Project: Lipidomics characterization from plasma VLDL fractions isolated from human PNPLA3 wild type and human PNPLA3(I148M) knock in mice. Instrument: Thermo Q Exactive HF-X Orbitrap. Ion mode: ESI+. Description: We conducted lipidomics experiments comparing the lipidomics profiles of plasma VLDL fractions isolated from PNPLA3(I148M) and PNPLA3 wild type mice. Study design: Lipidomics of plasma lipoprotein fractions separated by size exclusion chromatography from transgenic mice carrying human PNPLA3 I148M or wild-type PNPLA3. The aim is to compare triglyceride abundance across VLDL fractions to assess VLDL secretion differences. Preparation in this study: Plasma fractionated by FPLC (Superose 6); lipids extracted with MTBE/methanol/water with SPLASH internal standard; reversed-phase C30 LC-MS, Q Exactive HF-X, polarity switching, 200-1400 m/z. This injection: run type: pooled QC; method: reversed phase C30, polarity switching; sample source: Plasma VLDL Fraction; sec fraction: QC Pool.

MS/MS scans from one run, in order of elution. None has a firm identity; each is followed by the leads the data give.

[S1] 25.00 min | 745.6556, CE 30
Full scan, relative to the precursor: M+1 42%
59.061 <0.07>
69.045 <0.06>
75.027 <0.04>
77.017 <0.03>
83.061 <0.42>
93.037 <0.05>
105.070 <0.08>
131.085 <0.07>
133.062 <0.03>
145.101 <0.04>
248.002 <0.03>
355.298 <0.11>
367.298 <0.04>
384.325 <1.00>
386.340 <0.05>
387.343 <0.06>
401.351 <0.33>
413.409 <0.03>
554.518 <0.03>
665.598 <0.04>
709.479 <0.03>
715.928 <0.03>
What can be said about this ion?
Fragments with one fitting formula: 131.085 C10H11+, 105.070 C8H9+, 83.061 C4H7N2+. Tentative formulas, best first: C45H85N4O4+ 0.09.

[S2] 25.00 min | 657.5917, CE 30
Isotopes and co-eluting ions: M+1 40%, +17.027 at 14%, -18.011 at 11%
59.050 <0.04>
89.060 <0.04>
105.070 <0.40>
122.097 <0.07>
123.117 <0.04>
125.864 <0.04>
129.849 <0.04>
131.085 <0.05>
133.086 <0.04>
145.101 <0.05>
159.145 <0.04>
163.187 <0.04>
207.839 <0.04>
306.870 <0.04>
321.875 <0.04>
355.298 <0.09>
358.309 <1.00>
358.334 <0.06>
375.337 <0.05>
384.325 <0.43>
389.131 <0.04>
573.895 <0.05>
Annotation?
Best ion formula, uncertain: C42H77N2O3+.

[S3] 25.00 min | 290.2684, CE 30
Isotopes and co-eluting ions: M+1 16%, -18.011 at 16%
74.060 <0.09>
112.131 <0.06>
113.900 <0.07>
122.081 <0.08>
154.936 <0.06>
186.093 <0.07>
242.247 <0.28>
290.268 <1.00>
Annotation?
Best ion formula, uncertain: C16H36NO3+. (p = 0.73).
Assigned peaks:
- 74.060 = C3H8NO+
- 122.081 = C4H12NO3+
- 242.247 = C15H32NO+
- 290.268 = C16H36NO3+ (precursor)

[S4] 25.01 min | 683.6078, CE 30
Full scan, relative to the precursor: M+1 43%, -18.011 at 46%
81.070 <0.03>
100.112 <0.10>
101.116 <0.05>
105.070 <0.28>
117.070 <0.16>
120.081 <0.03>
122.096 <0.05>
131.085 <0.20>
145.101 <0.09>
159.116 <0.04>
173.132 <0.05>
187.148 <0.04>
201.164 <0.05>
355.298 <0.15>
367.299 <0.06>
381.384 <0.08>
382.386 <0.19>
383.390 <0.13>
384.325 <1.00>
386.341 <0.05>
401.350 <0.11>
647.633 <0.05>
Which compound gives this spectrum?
Fragments with one fitting formula: 131.085 C10H11+, 117.070 C9H9+, 105.070 C8H9+, 100.112 C6H14N+.

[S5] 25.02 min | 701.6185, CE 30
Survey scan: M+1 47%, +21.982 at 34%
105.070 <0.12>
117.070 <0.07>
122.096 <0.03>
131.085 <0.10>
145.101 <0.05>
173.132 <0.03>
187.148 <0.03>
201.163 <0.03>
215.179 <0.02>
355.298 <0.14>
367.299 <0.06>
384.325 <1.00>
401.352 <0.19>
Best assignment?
Best ion formula, uncertain: C44H81N2O4+. Likely class: Fatty Acyls. (p = 0.67).
Assigned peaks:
- 105.070 = C8H9+
- 117.070 = C9H9+
- 131.085 = C10H11+
- 145.101 = C11H13+
Ranked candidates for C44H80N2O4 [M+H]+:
- CCCCCCC(O)CCCCCCCCCCC(=O)NCc1cccc(CNC(=O)CCCCCCCCCCC(O)CCCCCC)c1, p=0.51
- none of these, p=0.49

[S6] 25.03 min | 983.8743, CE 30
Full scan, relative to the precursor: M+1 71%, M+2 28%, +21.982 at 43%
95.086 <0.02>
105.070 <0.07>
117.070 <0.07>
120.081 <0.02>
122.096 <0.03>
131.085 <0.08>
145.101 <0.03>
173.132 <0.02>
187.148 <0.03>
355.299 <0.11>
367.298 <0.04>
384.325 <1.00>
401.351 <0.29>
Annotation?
Fragments with one fitting formula: 131.085 C10H11+, 117.070 C9H9+, 105.070 C8H9+.

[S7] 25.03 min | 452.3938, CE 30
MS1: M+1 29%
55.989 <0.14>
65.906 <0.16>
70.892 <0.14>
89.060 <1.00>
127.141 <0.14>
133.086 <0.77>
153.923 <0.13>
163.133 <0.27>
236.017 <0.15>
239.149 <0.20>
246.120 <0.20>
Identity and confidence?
Likely formula C24H50O6 ([M+NH4]+, ion C24H54NO6+). Likely class: Organooxygen compounds. A better scan would help confirm this. (p = 0.82).
Assigned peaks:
- 163.133 = C8H19O3+
- 239.149 = C10H23O6+
Ranked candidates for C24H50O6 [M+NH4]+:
- CCCCCCCCCCCCCCOCCOCCOCCOCCOCCO, p=0.32
- none of these, p=0.68

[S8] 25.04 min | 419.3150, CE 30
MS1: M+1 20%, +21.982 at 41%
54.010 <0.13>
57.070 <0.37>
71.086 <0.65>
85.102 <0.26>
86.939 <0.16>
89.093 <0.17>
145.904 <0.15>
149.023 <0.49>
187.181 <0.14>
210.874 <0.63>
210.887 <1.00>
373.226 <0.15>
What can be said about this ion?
Likely formula C26H42O4 ([M+H]+, ion C26H43O4+). Some main peaks are unassigned, so the spectrum may be mixed.

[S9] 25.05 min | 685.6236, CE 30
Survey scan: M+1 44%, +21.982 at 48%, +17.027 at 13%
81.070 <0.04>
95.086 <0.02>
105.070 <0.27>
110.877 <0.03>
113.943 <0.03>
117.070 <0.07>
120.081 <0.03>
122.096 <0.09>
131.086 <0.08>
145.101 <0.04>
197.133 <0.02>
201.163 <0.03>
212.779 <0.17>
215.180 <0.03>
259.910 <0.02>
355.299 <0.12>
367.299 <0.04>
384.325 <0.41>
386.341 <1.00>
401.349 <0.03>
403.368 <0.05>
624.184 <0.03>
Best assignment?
Best ion formula, uncertain: C44H81N2O3+.

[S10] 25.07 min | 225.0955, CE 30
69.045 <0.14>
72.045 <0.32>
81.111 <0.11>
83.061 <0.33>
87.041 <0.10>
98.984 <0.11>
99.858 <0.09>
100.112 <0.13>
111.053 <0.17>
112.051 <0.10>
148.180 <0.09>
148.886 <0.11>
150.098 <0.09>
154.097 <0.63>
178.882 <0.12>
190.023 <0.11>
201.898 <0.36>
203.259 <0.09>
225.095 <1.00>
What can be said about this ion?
Fragments with one fitting formula: 112.051 C4H6N3O+, 83.061 C4H7N2+, 72.045 C3H6NO+. The spectrum may be mixed.

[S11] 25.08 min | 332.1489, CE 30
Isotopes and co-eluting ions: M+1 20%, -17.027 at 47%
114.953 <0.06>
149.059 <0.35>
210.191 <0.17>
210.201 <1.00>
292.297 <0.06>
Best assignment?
Best ion formula, uncertain: C18H22NO5+. Some main peaks are unassigned, so the spectrum may be mixed.

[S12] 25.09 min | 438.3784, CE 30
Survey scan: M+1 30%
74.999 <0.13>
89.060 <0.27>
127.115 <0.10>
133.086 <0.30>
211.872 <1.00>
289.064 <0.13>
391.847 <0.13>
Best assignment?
The ion is C23H52NO6+. A better scan would help confirm this. Some main peaks are unassigned, so the spectrum may be mixed.

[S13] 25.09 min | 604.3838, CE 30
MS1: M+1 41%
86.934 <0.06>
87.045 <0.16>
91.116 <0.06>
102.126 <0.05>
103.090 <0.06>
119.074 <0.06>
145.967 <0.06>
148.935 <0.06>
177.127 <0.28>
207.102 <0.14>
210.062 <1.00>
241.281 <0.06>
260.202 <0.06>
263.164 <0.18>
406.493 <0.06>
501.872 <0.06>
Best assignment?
Best ion formula, uncertain: C34H54NO8+. (p = 0.74).
Assigned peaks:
- 87.045 = C4H7O2+
- 177.127 = C12H17O+
- 207.102 = C12H15O3+
- 210.062 = C6H12NO7+
- 260.202 = C17H26NO+
- 263.164 = C16H23O3+

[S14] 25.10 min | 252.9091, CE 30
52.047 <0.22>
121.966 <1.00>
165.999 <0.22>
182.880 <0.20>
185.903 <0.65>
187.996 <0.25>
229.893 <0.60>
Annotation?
Reads as inorganic or metal-containing ion. (p = 0.80) The spectrum may be mixed.

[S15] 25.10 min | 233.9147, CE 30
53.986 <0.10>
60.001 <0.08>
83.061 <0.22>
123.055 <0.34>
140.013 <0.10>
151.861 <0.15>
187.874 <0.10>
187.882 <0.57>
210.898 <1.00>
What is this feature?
Reads as inorganic or metal-containing ion. (p = 0.80) The spectrum may be mixed.

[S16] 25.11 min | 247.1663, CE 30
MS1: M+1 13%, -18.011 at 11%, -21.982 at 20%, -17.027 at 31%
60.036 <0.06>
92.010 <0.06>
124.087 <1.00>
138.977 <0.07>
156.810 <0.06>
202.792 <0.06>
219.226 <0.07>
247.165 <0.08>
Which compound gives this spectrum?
The ion at 124.087 would be the monomer if this is a proton-bound dimer. Fragments with one fitting formula: 124.087 C6H10N3+. Tentative formulas, best first: C12H19N6+ 0.32.

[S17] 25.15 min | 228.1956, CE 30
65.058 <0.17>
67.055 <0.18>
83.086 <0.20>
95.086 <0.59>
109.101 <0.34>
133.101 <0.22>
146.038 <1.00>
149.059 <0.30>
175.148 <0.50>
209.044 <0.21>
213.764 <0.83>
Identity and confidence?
The ion is C13H26NO2+. The spectrum may be mixed.

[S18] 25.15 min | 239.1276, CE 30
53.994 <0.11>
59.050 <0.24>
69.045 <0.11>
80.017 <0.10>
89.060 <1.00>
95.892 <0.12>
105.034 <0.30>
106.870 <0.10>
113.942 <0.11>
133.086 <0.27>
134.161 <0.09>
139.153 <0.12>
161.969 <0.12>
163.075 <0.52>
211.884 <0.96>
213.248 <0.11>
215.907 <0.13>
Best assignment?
Likely formula C13H18O4 ([M+H]+, ion C13H19O4+). A better scan would help confirm this. (p = 0.92) The spectrum may be mixed.
Assigned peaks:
- 59.050 = C3H7O+
- 89.060 = C4H9O2+
- 105.034 = C7H5O+
- 133.086 = C6H13O3+
- 163.075 = C10H11O2+
Ranked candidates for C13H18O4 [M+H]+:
- 2-[2-(2-methoxyethoxy)ethoxy]-1-phenylethanone, COCCOCCOCC(=O)c1ccccc1, p=0.12
- 1-(2-hydroxypropoxy)propan-2-yl benzoate, CC(O)COCC(C)OC(=O)c1ccccc1, p=0.08
- none of these, p=0.80

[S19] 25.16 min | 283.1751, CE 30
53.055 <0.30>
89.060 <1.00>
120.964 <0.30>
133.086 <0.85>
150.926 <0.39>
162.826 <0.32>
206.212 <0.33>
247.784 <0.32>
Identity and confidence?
[M+H]+ of C12H26O7; best candidate, uncertain: Hexaethylene glycol, OCCOCCOCCOCCOCCOCCO. Some main peaks are unassigned, so the spectrum may be mixed. The spectrum may be mixed.

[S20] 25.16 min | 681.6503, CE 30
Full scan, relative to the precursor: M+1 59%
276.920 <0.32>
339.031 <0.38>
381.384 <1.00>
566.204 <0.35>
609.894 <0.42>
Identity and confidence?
Best ion formula, uncertain: C42H85N2O4+.

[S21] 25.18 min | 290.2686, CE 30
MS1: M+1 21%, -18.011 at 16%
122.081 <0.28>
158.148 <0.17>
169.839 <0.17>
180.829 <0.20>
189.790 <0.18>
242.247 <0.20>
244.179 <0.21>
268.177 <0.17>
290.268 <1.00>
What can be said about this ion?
Best ion formula, uncertain: C16H36NO3+.

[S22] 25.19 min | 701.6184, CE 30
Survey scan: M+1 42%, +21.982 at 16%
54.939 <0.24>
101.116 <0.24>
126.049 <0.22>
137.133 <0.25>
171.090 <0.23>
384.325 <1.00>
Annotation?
Best ion formula, uncertain: C44H81N2O4+. (p = 0.55).
Assigned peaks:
- 137.133 = C10H17+
Ranked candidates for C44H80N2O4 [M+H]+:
- CCCCCCC(O)CCCCCCCCCCC(=O)NCc1cccc(CNC(=O)CCCCCCCCCCC(O)CCCCCC)c1, p=0.39
- none of these, p=0.61
